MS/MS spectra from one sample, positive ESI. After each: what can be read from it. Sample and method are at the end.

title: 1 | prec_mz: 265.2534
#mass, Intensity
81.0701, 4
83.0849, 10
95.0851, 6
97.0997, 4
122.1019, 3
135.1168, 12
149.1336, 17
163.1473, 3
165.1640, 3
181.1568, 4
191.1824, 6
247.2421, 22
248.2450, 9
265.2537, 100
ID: Ion formula C18H33O+; adduct and structure open. A better scan would help confirm this. Estimated probability 0.96. Elutes at 462 s.

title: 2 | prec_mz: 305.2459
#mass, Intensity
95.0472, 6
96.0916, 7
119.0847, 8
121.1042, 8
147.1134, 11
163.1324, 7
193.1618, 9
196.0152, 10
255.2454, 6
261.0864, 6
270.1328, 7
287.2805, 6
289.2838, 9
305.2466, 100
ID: Ion formula C18H34NaO2+; adduct and structure open. This ion alone may not settle the call. Elutes at 462 s.

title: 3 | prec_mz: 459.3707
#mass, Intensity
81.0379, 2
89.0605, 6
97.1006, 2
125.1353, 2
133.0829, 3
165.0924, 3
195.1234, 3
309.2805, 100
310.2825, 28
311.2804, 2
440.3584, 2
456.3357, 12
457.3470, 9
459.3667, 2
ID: A weak lead: FA 18:1 ester of tetraethylene glycol, C26H50O6, [M+H]+. A better scan would help confirm this. Estimated probability 0.50. Elutes at 462 s.

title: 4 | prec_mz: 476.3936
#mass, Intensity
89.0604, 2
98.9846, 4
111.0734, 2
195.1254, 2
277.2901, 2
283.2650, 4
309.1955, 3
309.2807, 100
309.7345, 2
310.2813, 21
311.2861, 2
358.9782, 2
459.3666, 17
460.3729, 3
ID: Ion formula probably C26H54NO6+. A better scan would help confirm this. Some main peaks are unassigned, so the spectrum may be mixed. Elutes at 465 s.

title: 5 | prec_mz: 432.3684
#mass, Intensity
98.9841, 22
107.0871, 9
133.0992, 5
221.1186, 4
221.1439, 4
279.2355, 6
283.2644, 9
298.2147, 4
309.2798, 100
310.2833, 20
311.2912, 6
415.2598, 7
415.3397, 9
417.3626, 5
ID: Ion formula probably C24H50NO5+. Some main peaks are unassigned, so the spectrum may be mixed. Elutes at 465 s.

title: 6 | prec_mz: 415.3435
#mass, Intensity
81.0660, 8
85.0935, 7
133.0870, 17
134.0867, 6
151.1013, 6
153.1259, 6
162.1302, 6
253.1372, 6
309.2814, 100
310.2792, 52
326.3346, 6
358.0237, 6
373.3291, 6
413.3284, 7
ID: Ion formula probably C24H47O5+. Estimated probability 0.65. Elutes at 465 s.
Ranked candidates for C24H46O5 [M+H]+: 38% 2-[2-(2-hydroxyethoxy)ethoxy]ethyl (Z)-octadec-9-enoate, CCCCCCCCC=CCCCCCCCC(=O)OCCOCCOCCO; 62% something else

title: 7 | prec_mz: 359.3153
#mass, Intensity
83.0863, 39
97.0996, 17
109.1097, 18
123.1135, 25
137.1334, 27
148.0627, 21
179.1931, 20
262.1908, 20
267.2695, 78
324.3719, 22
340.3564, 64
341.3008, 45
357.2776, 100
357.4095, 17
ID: Fragment formulas: 267.2695 C18H35O+, 137.1334 C10H17+, 83.0863 C6H11+. Ion formula probably C21H43O4+. Elutes at 467 s.

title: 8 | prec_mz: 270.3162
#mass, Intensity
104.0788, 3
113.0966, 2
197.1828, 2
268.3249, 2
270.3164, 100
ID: Ion formula probably C18H40N+. Elutes at 467 s.

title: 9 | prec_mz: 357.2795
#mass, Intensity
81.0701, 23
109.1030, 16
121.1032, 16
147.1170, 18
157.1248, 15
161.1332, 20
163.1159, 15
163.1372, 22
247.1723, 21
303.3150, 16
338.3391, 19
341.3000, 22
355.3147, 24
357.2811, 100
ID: Ion formula probably C24H37O2+. A better scan would help confirm this. Some main peaks are unassigned, so the spectrum may be mixed. Elutes at 469 s.

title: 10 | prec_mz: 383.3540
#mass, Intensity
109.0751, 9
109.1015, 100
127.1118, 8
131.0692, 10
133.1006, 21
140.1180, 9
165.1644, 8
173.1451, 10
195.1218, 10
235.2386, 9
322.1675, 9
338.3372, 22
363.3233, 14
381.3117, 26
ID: C24H47O3+; most likely C24H46O3 as [M+H]+. No structure assigned. A better scan would help confirm this. Estimated probability 0.71. Elutes at 470 s.

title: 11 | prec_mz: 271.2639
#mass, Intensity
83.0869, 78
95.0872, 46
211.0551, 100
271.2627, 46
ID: Ion formula probably C17H35O2+. A better scan would help confirm this. Elutes at 472 s.

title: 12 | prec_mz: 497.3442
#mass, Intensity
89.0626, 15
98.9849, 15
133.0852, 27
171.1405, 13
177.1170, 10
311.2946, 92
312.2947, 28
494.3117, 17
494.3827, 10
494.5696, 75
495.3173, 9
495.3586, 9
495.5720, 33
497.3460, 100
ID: Ion formula probably C28H49O7+. A better scan would help confirm this. Elutes at 473 s.

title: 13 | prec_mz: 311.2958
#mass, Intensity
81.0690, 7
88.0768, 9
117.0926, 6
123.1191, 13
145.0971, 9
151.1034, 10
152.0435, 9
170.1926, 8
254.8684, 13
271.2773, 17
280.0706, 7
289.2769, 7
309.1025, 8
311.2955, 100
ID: Ion formula probably C20H39O2+. A better scan would help confirm this. Elutes at 474 s.

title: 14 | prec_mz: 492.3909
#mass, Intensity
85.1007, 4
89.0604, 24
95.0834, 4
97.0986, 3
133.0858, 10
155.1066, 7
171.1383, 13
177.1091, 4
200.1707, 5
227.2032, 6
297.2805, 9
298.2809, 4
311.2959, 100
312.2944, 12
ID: Ion formula probably C26H54NO7+. This ion alone may not settle the call. Estimated probability 0.60. Elutes at 474 s.

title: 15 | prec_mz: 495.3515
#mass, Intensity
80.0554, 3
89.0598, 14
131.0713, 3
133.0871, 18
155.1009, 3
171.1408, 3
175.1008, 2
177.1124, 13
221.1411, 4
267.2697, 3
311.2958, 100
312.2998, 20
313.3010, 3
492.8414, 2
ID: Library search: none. No confident formula. Fragments with one fitting formula: 89.0598 C4H9O2+. Elutes at 475 s.

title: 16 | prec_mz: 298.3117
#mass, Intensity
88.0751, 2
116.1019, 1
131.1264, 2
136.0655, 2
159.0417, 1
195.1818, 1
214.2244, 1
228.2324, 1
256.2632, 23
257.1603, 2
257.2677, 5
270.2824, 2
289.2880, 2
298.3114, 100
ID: Main product ions: 256.2632 C16H34NO+, 228.2324 C14H30NO+, 88.0751 C4H10NO+. C19H40NO+; most likely C19H39NO as [M+H]+. No structure assigned. Estimated probability 0.85. Elutes at 475 s.
Ranked candidates for C19H39NO [M+H]+: 16% Hexadecanoic acid propylamide, CCCCCCCCCCCCCCCC(=O)NCCC; 5% Palmitoylisopropylamide, CCCCCCCCCCCCCCCC(=O)NC(C)C; 79% something else

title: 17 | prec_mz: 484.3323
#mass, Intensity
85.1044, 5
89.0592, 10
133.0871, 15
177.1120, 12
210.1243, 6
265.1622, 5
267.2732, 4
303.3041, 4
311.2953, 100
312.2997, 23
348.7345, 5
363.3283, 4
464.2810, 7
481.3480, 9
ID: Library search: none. No confident formula. Fragments with one fitting formula: 89.0592 C4H9O2+. Elutes at 475 s.

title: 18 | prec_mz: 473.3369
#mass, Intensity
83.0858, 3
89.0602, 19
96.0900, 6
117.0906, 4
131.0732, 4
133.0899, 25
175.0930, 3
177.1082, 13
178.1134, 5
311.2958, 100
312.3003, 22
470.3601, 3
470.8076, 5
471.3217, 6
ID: Ion formula probably C28H45N2O4+. A better scan would help confirm this. Estimated probability 0.82. Elutes at 477 s.

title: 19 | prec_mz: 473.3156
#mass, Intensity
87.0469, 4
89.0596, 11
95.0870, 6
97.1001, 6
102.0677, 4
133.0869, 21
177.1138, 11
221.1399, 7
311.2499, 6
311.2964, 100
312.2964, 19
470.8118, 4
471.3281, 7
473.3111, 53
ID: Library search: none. No confident formula. Fragments with one fitting formula: 89.0596 C4H9O2+. Elutes at 477 s.

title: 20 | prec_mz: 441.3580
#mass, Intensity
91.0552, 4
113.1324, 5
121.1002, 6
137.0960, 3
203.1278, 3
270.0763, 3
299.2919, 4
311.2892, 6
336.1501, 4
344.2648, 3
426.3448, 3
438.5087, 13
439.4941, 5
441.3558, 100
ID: Ion formula probably C26H49O5+. A better scan would help confirm this. Elutes at 478 s.

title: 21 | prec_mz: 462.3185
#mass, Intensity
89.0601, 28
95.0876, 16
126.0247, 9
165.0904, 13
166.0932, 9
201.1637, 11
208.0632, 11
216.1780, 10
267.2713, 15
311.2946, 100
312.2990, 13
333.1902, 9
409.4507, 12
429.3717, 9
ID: Ion formula probably C27H44NO5+. A better scan would help confirm this. Estimated probability 0.79. Elutes at 478 s.
Ranked candidates for C27H40O5 [M+NH4]+: 10% CC1CCC2(OC1)OC1CC3C4CCC5CC(O)CCC5(C)C4C(=O)C(=O)C3(C)C1C2C; 7% CC1COC2(OC3CC4C5CCC6CC(O)CCC6(C)C5CC(=O)C4(C)C3C2C)C(=O)C1; 6% Nummularogenin, CC1CCC2(OC1)OC1CC3C4CCC5CC(O)C(=O)CC5(C)C4CC(=O)C3(C)C1C2C; 77% something else

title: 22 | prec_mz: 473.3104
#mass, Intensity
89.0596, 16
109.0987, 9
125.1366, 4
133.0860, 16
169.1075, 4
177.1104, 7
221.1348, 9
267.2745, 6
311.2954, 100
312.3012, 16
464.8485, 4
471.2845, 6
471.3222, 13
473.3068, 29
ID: Ion formula probably C25H45O8+. A better scan would help confirm this. Estimated probability 0.74. Elutes at 478 s.

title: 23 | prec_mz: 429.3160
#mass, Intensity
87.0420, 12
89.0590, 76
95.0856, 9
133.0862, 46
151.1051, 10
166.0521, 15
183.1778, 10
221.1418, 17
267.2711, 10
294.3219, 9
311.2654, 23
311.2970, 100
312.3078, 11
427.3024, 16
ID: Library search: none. No confident formula. Fragments with one fitting formula: 95.0856 C7H11+, 89.0590 C4H9O2+. Elutes at 479 s.

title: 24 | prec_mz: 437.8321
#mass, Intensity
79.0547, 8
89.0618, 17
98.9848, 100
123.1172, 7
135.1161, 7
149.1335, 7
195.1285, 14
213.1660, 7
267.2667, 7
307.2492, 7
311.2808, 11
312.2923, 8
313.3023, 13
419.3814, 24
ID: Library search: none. No confident formula. Fragments with one fitting formula: 149.1335 C11H17+, 123.1172 C9H15+, 79.0547 C6H7+. Elutes at 479 s.

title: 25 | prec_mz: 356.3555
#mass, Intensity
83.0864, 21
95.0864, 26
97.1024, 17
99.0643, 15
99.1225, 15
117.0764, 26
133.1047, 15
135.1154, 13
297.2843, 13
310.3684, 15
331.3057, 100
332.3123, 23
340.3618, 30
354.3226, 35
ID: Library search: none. No confident formula. Mass differences fit C3H9N to 297.2843. Fragments with one fitting formula: 97.1024 C7H13+, 95.0864 C7H11+, 83.0864 C6H11+. Elutes at 481 s.

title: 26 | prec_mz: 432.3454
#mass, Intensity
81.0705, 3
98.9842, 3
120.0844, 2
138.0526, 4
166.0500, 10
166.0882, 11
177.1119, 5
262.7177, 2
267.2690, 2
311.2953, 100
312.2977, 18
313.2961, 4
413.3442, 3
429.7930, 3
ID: Ion formula C27H46NO3+; adduct and structure open. A better scan would help confirm this. Estimated probability 0.92. Elutes at 481 s.

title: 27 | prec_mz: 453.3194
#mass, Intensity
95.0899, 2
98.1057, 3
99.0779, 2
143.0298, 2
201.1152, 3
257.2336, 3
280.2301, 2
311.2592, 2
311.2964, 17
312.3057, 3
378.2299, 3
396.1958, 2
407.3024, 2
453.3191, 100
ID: Ion formula probably C24H46NaO6+. This ion alone may not settle the call. Elutes at 482 s.

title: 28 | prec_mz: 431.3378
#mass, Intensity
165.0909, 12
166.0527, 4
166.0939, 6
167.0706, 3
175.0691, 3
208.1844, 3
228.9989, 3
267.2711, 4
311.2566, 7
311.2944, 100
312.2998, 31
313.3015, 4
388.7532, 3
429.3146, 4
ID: Ion formula C24H47O6+; adduct and structure open. A better scan would help confirm this. Estimated probability 0.94. Elutes at 483 s.

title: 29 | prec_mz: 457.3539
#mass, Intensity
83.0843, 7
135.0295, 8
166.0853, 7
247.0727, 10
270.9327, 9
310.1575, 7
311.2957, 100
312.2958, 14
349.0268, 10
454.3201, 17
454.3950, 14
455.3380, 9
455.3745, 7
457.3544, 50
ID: Ion formula probably C26H49O6+. A better scan would help confirm this. Estimated probability 0.86. Elutes at 484 s.

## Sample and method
Source: Homo sapiens
MS platform: maXis
Study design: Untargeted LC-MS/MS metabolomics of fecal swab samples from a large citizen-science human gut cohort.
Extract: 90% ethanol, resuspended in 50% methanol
Material: feces
Clinical group: unhealthy (not otherwise specified)
Dataset: AmericanGut3K dataset
Tags: Fecal
Accession: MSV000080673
